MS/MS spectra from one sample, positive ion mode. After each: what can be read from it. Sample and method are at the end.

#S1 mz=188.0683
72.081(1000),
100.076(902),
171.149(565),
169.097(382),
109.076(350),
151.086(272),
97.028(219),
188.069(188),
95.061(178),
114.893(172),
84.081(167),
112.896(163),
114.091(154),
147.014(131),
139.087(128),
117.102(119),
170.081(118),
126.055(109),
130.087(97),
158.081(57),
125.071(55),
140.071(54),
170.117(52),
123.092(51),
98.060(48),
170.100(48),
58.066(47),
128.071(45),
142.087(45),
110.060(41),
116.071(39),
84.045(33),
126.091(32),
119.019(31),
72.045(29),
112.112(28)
Tentative composition C9H11NNaO2+. This ion alone may not settle the call. Observed at 15 s.

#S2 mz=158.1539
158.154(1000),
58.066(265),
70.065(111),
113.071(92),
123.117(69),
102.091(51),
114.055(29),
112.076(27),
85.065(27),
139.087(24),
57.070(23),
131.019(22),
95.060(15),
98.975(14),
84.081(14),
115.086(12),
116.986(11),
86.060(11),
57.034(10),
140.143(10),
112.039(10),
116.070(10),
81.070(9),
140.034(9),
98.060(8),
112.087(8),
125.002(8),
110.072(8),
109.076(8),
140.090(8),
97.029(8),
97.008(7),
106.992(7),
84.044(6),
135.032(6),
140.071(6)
Likely 2,2,6,6-Tetramethyl-4-piperidinol, CC1(C)CC(O)CC(C)(C)N1 (C9H19NO, [M+H]+). Observed at 17 s.
Fragment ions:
  57.070 C4H9+ loss of C5H11NO
  58.066 C3H8N+ loss of C6H12O
  70.065 C4H8N+ loss of C5H12O
  84.081 C5H10N+ tetrahydropyridinium (piperidine type)
  85.065 C5H9O+ loss of C4H11N
  86.060 C4H8NO+ loss of C5H12
  102.091 C5H12NO+ loss of C4H8
  123.117 C9H15+ loss of H2O + NH3
  158.154 precursor
Chance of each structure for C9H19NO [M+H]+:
  2,2,6,6-Tetramethyl-4-piperidinol, CC1(C)CC(O)CC(C)(C)N1, p=71%
  not listed, p=29%

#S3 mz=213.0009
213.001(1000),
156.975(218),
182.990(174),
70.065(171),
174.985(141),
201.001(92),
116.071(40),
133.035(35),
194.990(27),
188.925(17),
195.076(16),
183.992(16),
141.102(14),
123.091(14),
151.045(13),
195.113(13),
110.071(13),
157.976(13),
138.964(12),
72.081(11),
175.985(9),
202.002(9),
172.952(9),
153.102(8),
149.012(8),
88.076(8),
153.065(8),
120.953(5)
Precursor loses H2O to 194.990, CH2O to 182.990, HPO3 to 133.035. No formula scored well. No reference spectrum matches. Observed at 17 s.

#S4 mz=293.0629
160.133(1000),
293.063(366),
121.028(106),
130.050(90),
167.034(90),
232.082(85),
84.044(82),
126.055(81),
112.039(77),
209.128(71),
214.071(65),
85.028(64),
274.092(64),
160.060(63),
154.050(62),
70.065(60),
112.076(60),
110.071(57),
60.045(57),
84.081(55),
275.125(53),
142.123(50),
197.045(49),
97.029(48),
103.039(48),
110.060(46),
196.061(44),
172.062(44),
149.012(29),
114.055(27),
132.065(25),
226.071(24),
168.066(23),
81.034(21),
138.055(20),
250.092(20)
Fragments with one fitting formula: 154.050 C7H8NO3+, 130.050 C5H8NO3+, 126.055 C6H8NO2+, 112.076 C6H10NO+, 112.039 C5H6NO2+, 110.071 C5H8N3+, 85.028 C4H5O2+, 84.081 C5H10N+, 84.044 C4H6NO+, 70.065 C4H8N+, 60.045 C2H6NO+. No formula scored well. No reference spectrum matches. Observed at 18 s.

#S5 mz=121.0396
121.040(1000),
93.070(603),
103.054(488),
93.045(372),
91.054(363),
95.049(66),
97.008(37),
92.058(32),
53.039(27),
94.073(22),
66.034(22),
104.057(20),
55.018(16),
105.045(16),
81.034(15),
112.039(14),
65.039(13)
The ion is C6H5N2O+. Observed at 20 s.

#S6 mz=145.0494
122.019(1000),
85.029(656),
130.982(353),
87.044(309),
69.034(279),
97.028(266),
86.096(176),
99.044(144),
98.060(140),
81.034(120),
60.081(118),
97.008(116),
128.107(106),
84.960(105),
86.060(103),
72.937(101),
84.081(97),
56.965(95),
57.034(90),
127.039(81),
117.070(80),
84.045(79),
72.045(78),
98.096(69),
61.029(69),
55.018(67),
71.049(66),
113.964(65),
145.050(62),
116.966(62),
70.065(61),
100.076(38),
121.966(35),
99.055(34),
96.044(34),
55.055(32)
Precursor loses CH2O2 to 99.044, C2H4O2 to 85.029, CH2O2 + H2O to 81.034. Fragments with one fitting formula: 127.039 C6H7O3+, 99.044 C5H7O2+, 97.028 C5H5O2+, 87.044 C4H7O2+, 85.029 C4H5O2+, 84.045 C4H6NO+, 81.034 C5H5O+, 72.045 C3H6NO+, 71.049 C4H7O+, 69.034 C4H5O+, 61.029 C2H5O2+, 57.034 C3H5O+, 55.018 C3H3O+. Commonly read as 85.029 (the acylcarnitine marker), though other structures fit. No formula scored well. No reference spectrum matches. Observed at 21 s.

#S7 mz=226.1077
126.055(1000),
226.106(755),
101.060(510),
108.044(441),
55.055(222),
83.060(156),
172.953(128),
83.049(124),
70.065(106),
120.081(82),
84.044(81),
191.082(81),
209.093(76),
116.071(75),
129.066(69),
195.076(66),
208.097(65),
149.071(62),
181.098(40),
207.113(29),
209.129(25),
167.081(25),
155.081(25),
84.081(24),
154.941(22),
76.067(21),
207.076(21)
Candidate ion formulas, none certain: C11H16NO4+ (score 0.86, explains 64%). Top candidate: [M+H]+ of C11H15NO4. Assuming C11H16NO4+: fragment formulas: 208.097 C11H14NO3+, 126.055 C6H8NO2+, 120.081 C8H10N+, 116.071 C5H10NO2+, 108.044 C6H6NO+, 101.060 C5H9O2+, 84.044 C4H6NO+, 83.049 C5H7O+, 70.065 C4H8N+, 55.055 C4H7+. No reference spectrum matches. Observed at 23 s.

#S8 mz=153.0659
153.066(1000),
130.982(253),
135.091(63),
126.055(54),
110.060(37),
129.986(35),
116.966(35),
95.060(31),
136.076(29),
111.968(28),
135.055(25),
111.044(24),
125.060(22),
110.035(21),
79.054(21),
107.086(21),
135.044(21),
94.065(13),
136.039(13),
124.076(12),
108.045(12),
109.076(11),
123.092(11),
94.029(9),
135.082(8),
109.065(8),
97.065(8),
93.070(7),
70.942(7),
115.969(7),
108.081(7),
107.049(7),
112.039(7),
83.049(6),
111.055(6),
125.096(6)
C7H9N2O2+; most likely C7H8N2O2 as [M+H]+. No structure assigned. Observed at 23 s.

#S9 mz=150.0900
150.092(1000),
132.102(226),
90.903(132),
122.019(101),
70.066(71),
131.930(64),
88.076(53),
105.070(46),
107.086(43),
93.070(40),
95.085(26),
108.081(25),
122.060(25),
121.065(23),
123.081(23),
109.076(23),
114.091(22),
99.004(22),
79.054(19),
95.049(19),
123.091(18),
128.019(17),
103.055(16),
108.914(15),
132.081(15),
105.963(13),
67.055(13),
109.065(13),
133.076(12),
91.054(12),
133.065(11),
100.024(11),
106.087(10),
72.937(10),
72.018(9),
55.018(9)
C9H12NO+; most likely C9H11NO as [M+H]+. No structure assigned. Observed at 26 s.

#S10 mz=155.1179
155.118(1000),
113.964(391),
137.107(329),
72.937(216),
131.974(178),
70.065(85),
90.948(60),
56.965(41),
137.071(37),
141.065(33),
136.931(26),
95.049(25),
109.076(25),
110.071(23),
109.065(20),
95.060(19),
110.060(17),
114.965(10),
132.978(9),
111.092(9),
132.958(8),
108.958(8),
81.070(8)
The ion is C8H15N2O+. This scan alone may not settle the call. Observed at 26 s.

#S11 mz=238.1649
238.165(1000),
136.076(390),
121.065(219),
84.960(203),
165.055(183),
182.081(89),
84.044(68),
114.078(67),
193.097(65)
No formula scored well. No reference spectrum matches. Observed at 27 s.

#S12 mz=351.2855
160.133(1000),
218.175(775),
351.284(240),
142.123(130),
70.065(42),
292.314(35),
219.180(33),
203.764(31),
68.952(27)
[M+H]+ of C17H38N2O5; best candidate, uncertain: CC(O)COC(C)CN(CCN(CC(C)O)CC(C)O)CC(C)O. Observed at 30 s.
Fragment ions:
  70.065 C4H8N+
  142.123 C8H16NO+
  160.133 C8H18NO2+ loss of C9H21NO3
  218.175 C11H24NO3+ loss of C6H15NO2
  351.284 precursor
Chance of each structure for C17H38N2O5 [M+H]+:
  CC(O)COC(C)CN(CCN(CC(C)O)CC(C)O)CC(C)O, p=62%
  not listed, p=38%

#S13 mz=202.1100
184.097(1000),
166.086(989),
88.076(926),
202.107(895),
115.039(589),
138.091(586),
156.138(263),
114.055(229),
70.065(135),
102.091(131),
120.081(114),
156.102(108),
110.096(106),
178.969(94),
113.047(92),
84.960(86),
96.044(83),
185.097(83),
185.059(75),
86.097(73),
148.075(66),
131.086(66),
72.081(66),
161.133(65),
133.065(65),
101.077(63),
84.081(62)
Fragments with one fitting formula: 131.086 C10H11+, 110.096 C7H12N+, 86.097 C5H12N+, 84.081 C5H10N+, 72.081 C4H10N+, 70.065 C4H8N+. No formula scored well. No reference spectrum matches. Observed at 31 s.

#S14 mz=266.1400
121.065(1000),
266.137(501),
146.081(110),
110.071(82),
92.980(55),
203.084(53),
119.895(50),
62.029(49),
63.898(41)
Fragments with one fitting formula: 146.081 C6H12NO3+, 121.065 C8H9O+, 110.071 C5H8N3+. No formula scored well. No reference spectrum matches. Observed at 32 s.

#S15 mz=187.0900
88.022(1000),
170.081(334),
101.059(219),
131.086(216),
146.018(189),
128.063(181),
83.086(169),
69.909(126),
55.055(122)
Fragments with one fitting formula: 83.086 C6H11+, 55.055 C4H7+. No formula scored well. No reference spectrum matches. Observed at 33 s.

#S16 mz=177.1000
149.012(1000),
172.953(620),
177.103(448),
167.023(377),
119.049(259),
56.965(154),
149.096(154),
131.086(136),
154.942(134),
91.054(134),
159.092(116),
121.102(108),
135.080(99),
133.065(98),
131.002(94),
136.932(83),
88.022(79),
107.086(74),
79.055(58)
The ion is C8H14N2NaO+. This ion alone may not settle the call. Some main peaks are unassigned, so the spectrum may be mixed. Observed at 38 s.

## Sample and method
Organism: Homo sapiens
MS platform: Q Exactive
Study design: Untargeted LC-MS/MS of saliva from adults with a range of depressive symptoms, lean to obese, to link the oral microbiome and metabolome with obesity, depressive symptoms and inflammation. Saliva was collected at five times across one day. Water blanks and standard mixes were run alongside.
Material: saliva
Extract: 80% methanol
Time: 10:00 h
Data set: SEED - Saliva Dataset
Accession: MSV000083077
